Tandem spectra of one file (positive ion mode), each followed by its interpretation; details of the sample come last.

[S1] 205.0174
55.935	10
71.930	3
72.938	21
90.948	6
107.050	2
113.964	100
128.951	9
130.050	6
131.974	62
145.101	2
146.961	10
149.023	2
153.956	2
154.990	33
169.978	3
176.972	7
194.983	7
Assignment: Reads as inorganic or metal-containing ion. (p = 0.80). RT = 592 s

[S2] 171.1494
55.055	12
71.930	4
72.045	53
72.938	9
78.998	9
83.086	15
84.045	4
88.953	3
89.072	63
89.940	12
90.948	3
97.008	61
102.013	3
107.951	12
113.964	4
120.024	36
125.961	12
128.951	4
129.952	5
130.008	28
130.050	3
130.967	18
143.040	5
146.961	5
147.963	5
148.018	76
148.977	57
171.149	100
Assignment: Ion C9H19N2O+, likely [M+H]+ of C9H18N2O; structure open. Much of the strong signal is not assigned to this ion. RT = 593 s

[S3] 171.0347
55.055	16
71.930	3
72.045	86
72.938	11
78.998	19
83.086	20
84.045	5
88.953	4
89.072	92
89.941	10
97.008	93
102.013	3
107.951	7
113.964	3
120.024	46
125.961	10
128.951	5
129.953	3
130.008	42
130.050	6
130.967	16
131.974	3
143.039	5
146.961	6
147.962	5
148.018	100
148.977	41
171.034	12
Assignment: By mass alone: 84.045 C4H6NO+. No confident formula. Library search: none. RT = 594 s

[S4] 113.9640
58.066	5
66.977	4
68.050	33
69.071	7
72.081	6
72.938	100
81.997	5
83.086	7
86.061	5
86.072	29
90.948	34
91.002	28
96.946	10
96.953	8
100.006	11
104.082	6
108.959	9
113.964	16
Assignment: Reads as iron adduct ion (FeC2H4NO+). (p = 0.97). RT = 594 s

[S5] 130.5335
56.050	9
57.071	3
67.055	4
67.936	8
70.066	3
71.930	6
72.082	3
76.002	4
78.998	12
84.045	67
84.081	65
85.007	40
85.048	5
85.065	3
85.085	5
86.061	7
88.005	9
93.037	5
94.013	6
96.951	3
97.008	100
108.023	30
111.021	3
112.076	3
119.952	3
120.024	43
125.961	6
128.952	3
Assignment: No confident formula. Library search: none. RT = 594 s

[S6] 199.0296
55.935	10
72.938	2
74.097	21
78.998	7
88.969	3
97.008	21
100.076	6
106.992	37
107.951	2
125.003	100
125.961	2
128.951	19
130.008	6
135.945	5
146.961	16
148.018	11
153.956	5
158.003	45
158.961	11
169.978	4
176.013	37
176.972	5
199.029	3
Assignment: No confident formula. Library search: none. RT = 598 s

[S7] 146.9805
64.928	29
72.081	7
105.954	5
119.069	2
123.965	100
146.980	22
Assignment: Reads as inorganic or metal-containing ion. This scan alone may not settle the call. (p = 0.78). RT = 599 s

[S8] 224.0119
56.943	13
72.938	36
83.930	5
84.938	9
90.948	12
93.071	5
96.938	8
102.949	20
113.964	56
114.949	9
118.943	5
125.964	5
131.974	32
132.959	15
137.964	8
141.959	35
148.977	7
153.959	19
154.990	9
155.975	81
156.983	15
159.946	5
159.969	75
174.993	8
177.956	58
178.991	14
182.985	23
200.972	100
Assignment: Reads as inorganic or metal-containing ion. (p = 0.80). RT = 600 s

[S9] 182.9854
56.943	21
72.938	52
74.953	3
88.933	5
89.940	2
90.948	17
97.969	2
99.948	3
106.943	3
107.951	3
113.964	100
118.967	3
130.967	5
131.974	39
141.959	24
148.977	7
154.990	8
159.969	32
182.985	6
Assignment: Reads as inorganic or metal-containing ion. (p = 0.80). RT = 601 s

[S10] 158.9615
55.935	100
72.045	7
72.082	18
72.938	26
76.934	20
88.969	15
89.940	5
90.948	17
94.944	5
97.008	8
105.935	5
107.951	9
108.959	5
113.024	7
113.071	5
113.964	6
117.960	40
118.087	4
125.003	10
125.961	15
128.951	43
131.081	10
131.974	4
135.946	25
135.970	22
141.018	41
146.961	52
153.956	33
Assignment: Reads as iron adduct ion (FeC3H5NO3+). (p = 0.97). RT = 601 s

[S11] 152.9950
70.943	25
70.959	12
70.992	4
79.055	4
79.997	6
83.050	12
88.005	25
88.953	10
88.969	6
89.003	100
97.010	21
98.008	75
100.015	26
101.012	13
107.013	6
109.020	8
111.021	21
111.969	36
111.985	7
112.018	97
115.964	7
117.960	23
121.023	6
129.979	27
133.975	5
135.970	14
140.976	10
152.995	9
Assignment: Losses from the precursor: NH3 to 135.970. No confident formula. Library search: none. RT = 603 s

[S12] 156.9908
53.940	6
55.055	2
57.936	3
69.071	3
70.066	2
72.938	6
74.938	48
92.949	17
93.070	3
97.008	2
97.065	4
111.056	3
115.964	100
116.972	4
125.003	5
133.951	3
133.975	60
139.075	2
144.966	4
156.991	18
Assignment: Reads as inorganic or metal-containing ion. (p = 0.80). RT = 605 s

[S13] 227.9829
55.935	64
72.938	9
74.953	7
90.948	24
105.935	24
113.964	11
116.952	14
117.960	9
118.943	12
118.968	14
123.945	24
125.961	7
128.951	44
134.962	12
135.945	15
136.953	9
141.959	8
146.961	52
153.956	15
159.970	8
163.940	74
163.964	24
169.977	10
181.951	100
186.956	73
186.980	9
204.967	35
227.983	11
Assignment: Reads as inorganic or metal-containing ion. (p = 0.80). RT = 606 s

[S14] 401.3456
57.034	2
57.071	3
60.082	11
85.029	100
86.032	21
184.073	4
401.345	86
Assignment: Composition C23H46NO4+; not identified further. Class: Fatty Acyls. The selected precursor is its M+1 isotope peak. (p = 0.97). RT = 606 s

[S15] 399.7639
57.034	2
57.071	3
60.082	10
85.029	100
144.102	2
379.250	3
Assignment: By mass alone: 85.029 C4H5O2+, 60.082 C3H10N+. No confident formula. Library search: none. RT = 607 s

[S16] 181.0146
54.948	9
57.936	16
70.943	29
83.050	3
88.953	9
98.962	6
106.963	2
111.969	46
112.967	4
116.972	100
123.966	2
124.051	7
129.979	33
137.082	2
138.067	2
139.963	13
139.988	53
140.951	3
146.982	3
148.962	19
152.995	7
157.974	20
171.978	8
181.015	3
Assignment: Reads as inorganic or metal-containing ion. (p = 0.80). RT = 609 s

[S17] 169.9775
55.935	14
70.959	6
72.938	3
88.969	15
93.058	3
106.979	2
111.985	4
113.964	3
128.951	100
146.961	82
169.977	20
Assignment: Reads as inorganic or metal-containing ion. (p = 0.80). RT = 611 s

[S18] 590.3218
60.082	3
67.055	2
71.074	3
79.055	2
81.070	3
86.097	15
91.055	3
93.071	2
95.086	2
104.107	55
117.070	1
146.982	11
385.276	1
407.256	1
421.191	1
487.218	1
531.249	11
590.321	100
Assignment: By mass alone: 104.107 C5H14NO+, 86.097 C5H12N+, 60.082 C3H10N+. No confident formula. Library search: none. RT = 614 s

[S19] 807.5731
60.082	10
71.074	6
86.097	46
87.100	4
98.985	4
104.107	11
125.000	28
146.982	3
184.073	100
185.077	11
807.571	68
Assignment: Likely the lipid PC 38:6 (C46H80NO8P, [M+H]+). The selected precursor is its M+1 isotope peak. (p = 0.76). RT = 614 s

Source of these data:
Species: Homo sapiens
Study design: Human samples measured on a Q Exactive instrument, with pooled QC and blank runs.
Method: Q Exactive
Dataset: data grenoble-08-06-2020-blabla
